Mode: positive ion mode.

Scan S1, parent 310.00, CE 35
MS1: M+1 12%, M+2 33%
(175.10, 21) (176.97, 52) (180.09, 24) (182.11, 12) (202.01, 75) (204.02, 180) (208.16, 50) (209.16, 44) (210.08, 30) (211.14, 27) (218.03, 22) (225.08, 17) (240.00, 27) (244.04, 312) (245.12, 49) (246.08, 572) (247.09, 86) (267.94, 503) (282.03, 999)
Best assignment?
Reads as inorganic or metal-containing ion. A better scan would help confirm this. It comes off at 2.9 min.

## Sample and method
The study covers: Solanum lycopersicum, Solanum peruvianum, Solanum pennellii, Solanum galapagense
MS platform: LTQ-FT (Thermo Fisher Scientific)
Run details: organism: Solanum peruvianum; cultivar: LA0372; tissue: fruit
Dataset: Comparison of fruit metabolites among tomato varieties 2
